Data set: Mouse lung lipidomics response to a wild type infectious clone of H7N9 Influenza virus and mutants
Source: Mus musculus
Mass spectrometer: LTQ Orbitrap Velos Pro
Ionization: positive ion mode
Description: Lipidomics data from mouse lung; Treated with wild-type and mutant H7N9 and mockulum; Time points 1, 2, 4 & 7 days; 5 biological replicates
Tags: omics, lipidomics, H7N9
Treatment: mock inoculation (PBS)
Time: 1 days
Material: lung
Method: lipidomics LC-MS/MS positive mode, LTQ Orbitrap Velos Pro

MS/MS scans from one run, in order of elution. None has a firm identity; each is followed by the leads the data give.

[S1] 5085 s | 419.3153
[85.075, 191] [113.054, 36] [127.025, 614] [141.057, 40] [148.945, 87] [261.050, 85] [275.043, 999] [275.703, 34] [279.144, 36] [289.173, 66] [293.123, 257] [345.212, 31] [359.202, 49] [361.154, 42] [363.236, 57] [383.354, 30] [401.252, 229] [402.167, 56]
Tentative composition C26H43O4+. This scan alone may not settle the call. Some main peaks are unassigned, so the spectrum may be mixed.

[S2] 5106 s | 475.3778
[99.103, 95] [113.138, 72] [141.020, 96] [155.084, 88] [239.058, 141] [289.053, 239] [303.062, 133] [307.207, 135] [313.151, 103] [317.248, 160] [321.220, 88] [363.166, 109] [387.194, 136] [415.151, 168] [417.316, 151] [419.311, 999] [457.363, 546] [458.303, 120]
Tentative composition C30H51O4+. Some main peaks are unassigned, so the spectrum may be mixed.

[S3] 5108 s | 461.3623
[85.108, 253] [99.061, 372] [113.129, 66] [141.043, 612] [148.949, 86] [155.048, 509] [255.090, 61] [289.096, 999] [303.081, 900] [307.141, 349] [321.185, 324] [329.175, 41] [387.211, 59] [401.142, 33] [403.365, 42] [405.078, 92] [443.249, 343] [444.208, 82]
Composition C29H49O4+; not identified further. This scan alone may not settle the call. Some main peaks are unassigned, so the spectrum may be mixed.

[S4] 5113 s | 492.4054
[95.086, 88] [C7H11+] [100.112, 999] [C6H14N+] [109.102, 83] [C8H13+] [123.116, 65] [C9H15+] [125.156, 59] [137.097, 60] [C9H13O+] [149.023, 137] [C8H5O3+] [149.132, 69] [C11H17+] [160.110, 66] [182.230, 56] [231.087, 57] [261.742, 59] [265.976, 61] [270.243, 525] [C16H32NO2+] [296.370, 56] [332.659, 62] [348.858, 61] [450.975, 68]
Tentative composition C30H54NO4+. This scan alone may not settle the call. Confidence 0.69.

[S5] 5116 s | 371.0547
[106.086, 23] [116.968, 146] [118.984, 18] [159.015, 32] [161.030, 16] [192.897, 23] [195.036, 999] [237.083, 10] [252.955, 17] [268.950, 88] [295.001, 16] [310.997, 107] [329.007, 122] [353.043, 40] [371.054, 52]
Reads as metal adduct ion. Confidence 0.78.

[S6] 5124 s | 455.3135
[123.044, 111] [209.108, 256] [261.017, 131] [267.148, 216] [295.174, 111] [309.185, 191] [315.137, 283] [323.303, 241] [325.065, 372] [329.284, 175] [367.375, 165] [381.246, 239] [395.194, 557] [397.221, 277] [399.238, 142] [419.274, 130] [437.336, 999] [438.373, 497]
Tentative composition C27H44NaO4+. This scan alone may not settle the call.

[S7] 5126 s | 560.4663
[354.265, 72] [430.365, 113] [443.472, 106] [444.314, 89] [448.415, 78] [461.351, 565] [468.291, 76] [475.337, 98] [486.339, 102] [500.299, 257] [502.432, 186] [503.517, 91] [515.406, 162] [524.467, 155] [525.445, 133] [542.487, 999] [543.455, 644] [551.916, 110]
Tentative composition C35H62NO4+. This scan alone may not settle the call.

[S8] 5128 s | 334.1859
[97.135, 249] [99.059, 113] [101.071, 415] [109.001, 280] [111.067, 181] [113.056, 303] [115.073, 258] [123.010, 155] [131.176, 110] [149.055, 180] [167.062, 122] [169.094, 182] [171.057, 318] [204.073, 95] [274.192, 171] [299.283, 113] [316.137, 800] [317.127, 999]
Low-mass fragments fit 111.067 C4H7N4+, 101.071 C4H9N2O+.

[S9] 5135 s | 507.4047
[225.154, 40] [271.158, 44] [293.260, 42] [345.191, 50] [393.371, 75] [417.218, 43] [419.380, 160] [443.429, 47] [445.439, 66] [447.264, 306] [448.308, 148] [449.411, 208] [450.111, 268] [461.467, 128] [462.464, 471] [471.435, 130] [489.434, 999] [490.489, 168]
Tentative composition C31H55O5+. This scan alone may not settle the call. Some main peaks are unassigned, so the spectrum may be mixed.

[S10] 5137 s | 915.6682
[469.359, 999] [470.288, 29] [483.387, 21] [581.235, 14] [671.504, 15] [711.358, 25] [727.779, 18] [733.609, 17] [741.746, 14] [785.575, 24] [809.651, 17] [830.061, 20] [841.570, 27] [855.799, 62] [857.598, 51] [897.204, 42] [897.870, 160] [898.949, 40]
Tentative composition C56H92NaO8+. This scan alone may not settle the call. Some main peaks are unassigned, so the spectrum may be mixed.

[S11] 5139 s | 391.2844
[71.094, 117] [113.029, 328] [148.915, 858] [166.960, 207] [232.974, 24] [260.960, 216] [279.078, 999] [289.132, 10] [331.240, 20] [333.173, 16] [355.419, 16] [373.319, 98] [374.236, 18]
Tentative composition C24H39O4+. This scan alone may not settle the call. Some main peaks are unassigned, so the spectrum may be mixed.

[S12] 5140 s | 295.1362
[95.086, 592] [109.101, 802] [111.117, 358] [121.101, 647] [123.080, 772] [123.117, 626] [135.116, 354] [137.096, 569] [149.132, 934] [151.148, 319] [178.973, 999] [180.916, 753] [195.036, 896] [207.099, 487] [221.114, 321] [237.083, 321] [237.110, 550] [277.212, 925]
Low-mass fragments fit 151.148 C11H19+, 149.132 C11H17+, 137.096 C9H13O+, 123.117 C9H15+, 123.080 C8H11O+, 121.101 C9H13+, 111.117 C8H15+, 109.101 C8H13+, 95.086 C7H11+.

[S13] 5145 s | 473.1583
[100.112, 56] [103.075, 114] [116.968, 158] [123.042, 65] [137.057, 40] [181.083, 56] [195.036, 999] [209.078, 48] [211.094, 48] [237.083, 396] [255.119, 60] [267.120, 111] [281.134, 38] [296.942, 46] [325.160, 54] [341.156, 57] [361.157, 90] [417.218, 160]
Low-mass fragments fit 103.075 C5H11O2+, 100.112 C6H14N+.

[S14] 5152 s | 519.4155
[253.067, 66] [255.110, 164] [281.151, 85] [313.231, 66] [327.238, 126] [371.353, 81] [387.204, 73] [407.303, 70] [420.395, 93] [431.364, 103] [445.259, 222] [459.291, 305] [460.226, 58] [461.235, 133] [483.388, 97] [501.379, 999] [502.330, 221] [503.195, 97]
Tentative composition C31H55N2O4+. This scan alone may not settle the call.

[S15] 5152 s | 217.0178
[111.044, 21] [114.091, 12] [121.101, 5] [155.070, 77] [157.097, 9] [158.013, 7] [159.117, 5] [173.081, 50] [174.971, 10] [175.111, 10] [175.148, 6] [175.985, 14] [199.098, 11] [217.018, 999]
Mass differences fit C3H6 to 174.971. Low-mass fragments fit 111.044 C6H7O2+.

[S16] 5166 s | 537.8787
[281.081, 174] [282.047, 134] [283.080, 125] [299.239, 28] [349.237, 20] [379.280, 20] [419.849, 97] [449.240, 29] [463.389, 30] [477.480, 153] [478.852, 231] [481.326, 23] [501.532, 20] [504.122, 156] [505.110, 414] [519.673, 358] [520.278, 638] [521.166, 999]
Reads as inorganic or metal-containing ion. This scan alone may not settle the call. Confidence 0.78.

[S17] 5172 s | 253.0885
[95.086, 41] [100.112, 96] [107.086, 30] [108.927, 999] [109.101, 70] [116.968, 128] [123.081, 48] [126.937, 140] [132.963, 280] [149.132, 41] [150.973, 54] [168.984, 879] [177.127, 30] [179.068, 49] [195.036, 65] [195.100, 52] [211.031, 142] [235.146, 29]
Low-mass fragments fit 109.101 C8H13+.

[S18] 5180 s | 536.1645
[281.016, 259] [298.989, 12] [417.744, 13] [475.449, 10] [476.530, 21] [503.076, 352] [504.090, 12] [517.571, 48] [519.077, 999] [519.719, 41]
Reads as siloxane background ion. This scan alone may not settle the call. Confidence 0.93.

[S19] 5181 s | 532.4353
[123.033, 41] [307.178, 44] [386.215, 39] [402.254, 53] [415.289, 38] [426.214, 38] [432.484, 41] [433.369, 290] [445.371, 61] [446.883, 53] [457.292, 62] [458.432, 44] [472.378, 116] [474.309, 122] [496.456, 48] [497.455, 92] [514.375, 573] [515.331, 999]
Tentative composition C33H58NO4+. This scan alone may not settle the call. Some main peaks are unassigned, so the spectrum may be mixed.

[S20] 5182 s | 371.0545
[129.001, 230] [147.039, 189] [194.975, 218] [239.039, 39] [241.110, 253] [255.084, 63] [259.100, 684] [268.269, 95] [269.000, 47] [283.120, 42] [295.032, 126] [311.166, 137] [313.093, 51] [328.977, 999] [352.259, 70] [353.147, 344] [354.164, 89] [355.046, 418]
Reads as metal adduct ion. This scan alone may not settle the call. Confidence 0.74.

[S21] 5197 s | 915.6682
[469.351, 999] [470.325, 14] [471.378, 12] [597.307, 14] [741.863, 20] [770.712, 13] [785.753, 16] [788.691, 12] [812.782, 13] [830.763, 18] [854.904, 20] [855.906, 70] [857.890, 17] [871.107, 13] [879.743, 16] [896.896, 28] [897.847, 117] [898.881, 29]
Tentative composition C56H92NaO8+. Confidence 0.71.

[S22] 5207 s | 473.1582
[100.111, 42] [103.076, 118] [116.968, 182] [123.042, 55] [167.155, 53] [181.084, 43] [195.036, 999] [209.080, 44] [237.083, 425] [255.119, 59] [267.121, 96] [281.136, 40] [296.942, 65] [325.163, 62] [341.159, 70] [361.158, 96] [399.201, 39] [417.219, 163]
Low-mass fragments fit 167.155 C10H19N2+, 103.076 C5H11O2+.

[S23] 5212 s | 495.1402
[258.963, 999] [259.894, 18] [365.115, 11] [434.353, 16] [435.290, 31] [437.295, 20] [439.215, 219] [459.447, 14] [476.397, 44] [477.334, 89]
Tentative formulas, best first: C23H28O10P+, score 0.13.

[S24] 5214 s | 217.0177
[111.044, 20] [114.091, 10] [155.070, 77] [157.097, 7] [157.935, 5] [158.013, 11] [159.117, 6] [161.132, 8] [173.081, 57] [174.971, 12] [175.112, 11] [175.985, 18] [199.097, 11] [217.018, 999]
Mass differences fit C3H6 to 174.971. Low-mass fragments fit 111.044 C6H7O2+.

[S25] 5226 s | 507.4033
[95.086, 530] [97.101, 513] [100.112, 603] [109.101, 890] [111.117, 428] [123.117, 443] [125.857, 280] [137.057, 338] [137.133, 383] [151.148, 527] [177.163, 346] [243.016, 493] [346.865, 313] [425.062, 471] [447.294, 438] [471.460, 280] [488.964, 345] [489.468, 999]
Tentative composition C31H55O5+. This scan alone may not settle the call.
